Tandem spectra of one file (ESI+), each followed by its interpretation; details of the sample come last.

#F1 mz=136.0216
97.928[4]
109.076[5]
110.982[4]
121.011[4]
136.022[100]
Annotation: Ion formula probably C7H6NS+. Observed at 9.4 min.

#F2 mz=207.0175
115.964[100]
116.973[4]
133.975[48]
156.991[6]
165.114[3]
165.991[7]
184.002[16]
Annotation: Likely inorganic or metal-containing ion. A better scan would help confirm this. Estimated probability 0.78. Observed at 9.6 min.

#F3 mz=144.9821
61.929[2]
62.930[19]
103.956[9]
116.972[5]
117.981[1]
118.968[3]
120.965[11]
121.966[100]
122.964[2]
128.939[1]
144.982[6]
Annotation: Likely inorganic or metal-containing ion. Estimated probability 0.80. Observed at 9.7 min.

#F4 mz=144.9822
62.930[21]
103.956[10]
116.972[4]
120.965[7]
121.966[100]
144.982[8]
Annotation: Likely inorganic or metal-containing ion. Estimated probability 0.80. Observed at 10.2 min.

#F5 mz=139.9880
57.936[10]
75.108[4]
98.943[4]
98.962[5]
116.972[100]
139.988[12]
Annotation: Likely inorganic or metal-containing ion. Estimated probability 0.80. Observed at 11.6 min.

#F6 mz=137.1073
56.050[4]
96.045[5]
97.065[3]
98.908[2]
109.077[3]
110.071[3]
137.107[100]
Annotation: C8H13N2+; most likely C8H12N2 as [M+H]+. No structure assigned. Observed at 11.7 min.

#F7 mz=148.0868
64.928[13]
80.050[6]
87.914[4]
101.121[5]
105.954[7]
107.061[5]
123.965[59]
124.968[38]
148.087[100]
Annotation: Ion formula probably C8H10N3+. Observed at 11.7 min.

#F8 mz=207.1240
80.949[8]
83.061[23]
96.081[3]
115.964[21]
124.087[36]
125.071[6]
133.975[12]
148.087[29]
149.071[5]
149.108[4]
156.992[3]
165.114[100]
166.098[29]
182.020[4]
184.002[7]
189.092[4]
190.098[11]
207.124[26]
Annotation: Ion formula C10H15N4O+; adduct and structure open. A better scan would help confirm this. Estimated probability 0.93. Observed at 11.8 min.
Assigned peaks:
  207.124 C10H15N4O+ precursor
  190.098 C10H12N3O+
  166.098 C8H12N3O+
  165.114 C8H13N4+
  149.071 C8H9N2O+
  148.087 C8H10N3+
  125.071 C6H9N2O+
  124.087 C6H10N3+
  83.061 C4H7N2+

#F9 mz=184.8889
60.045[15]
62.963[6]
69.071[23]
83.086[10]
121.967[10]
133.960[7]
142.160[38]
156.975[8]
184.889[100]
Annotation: Likely inorganic or metal-containing ion. A better scan would help confirm this. Estimated probability 0.78. Observed at 11.8 min.

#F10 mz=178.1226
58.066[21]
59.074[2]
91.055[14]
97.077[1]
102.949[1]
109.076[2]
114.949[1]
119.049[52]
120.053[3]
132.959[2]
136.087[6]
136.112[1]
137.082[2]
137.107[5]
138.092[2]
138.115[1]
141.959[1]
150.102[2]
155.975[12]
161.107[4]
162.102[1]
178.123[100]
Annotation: C11H16NO+; most likely C11H16NO as [M]+. No structure assigned. Estimated probability 0.87. Observed at 11.8 min.
Assigned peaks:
  178.123 C11H16NO+ precursor
  119.049 C8H7O+
  91.055 C7H7+
  58.066 C3H8N+
Ranked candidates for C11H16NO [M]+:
  trimethyl(phenacyl)azanium, C[N+](C)(C)CC(=O)c1ccccc1 0.15
  (2-formylphenyl)methyl-trimethylazanium, C[N+](C)(C)Cc1ccccc1C=O 0.13
  (4-formylphenyl)methyl-trimethylazanium, C[N+](C)(C)Cc1ccc(C=O)cc1 0.04
  not listed 0.68

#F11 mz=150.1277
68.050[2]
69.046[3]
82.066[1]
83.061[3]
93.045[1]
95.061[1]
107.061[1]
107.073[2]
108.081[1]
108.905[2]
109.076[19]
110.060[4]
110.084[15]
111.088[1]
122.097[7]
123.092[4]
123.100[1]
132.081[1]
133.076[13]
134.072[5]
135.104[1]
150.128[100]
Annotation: Ion formula C10H16N+; adduct and structure open. Observed at 11.8 min.

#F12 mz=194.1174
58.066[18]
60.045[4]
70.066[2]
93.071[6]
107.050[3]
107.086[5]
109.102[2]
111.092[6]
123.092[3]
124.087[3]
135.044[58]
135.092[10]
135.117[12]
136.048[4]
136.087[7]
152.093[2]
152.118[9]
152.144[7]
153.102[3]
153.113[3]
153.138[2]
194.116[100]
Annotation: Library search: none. No confident formula. Losses from the precursor: C3H9N to 135.044. By mass alone: 152.118 C8H14N3+, 136.087 C7H10N3+, 135.117 C10H15+, 135.092 C8H11N2+, 124.087 C6H10N3+, 107.086 C8H11+, 107.050 C7H7O+, 93.071 C7H9+. Observed at 11.8 min.

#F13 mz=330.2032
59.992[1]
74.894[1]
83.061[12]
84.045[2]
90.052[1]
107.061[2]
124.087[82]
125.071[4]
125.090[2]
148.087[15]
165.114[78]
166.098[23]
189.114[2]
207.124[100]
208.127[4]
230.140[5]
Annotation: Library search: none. No confident formula. By mass alone: 166.098 C8H12N3O+, 165.114 C8H13N4+, 124.087 C6H10N3+, 83.061 C4H7N2+. Observed at 11.8 min.

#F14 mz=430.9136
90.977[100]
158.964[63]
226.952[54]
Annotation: Reads as salt cluster ion (C6H6O12Na7+). Estimated probability 0.84. Observed at 11.8 min.

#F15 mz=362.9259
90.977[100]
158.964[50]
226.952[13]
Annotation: Reads as salt cluster ion (C5H5O10Na6+). Estimated probability 0.94. Observed at 11.8 min.

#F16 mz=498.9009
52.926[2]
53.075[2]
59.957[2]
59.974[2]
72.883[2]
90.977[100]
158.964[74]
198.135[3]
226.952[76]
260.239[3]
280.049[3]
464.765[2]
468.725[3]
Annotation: Reads as salt cluster ion (C7H3O10F6Na6+). Estimated probability 0.96. Observed at 11.8 min.

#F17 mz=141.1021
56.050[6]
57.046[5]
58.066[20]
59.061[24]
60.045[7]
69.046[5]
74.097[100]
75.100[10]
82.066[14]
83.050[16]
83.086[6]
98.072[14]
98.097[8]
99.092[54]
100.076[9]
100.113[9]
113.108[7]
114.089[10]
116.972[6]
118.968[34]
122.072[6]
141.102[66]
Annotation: C7H13N2O+; most likely C7H12N2O as [M+H]+. No structure assigned. Estimated probability 0.89. Observed at 11.8 min.
Assigned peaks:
  141.102 C7H13N2O+ precursor
  113.108 C6H13N2+
  100.076 C5H10NO+
  99.092 C5H11N2+
  98.097 C6H12N+
  83.086 C6H11+
  83.050 C5H7O+
  82.066 C5H8N+
  74.097 C4H12N+
  69.046 C3H5N2+
  60.045 C2H6NO+
  59.061 C2H7N2+
  58.066 C3H8N+
  57.046 C2H5N2+
  56.050 C3H6N+

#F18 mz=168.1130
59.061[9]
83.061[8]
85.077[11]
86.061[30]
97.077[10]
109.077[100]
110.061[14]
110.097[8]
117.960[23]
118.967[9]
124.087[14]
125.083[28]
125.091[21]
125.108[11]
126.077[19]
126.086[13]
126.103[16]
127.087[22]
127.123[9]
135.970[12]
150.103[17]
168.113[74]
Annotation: C8H14N3O+; most likely C8H13N3O as [M+H]+. No structure assigned. Estimated probability 0.85. Observed at 11.8 min.
Assigned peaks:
  168.113 C8H14N3O+ precursor
  150.103 C8H12N3+
  127.087 C6H11N2O+
  126.103 C6H12N3+
  125.108 C7H13N2+
  124.087 C6H10N3+
  110.097 C7H12N+
  110.061 C6H8NO+
  109.077 C6H9N2+
  97.077 C5H9N2+
  86.061 C4H8NO+
  85.077 C4H9N2+
  83.061 C4H7N2+
  59.061 C2H7N2+

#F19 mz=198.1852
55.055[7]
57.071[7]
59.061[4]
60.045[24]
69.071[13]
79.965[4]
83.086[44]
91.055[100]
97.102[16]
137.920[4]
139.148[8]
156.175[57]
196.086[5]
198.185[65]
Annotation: C12H24NO+; most likely C12H23NO as [M+H]+. No structure assigned. Estimated probability 0.86. Observed at 11.8 min.
Assigned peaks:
  198.185 C12H24NO+ precursor
  156.175 C10H22N+
  139.148 C10H19+
  97.102 C7H13+
  91.055 C7H7+
  83.086 C6H11+
  69.071 C5H9+
  60.045 C2H6NO+
  57.071 C4H9+
  55.055 C4H7+

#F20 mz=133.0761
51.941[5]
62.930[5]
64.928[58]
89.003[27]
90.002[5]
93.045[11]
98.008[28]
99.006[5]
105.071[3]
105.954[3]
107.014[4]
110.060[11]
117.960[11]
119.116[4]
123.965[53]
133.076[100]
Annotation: Ion formula probably C8H9N2+. May be an in-source fragment. Much of the strong signal is not assigned to this ion. Observed at 11.8 min.

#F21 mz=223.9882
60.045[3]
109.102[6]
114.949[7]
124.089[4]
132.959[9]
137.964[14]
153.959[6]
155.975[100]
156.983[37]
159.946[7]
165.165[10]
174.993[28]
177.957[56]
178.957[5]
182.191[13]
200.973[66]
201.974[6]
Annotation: Likely inorganic or metal-containing ion. Estimated probability 0.80. Observed at 11.8 min.

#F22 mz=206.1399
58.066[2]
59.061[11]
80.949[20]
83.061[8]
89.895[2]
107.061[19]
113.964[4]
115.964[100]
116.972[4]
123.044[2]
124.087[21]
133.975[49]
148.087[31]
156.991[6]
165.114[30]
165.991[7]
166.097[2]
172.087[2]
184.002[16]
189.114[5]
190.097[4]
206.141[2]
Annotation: Ion formula C10H16N5+; adduct and structure open. Much of the strong signal is not assigned to this ion. Observed at 11.9 min.

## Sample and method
Organism: Rattus norvegicus
MS platform: Q Exactive
Sample: latitude and longitude as deposited: 42.06 N, 87.67 W; material: feces; sleep: sleep deprivation; method: C18 reverse phase, positive mode, Q Exactive; strain: Sprague Dawley; time: time point 4; treatment: prebiotic diet (GOS and polydextrose); extract: methanol-water methanol-water (1:1)
Dataset: ONR Primary - Stool and Plasma
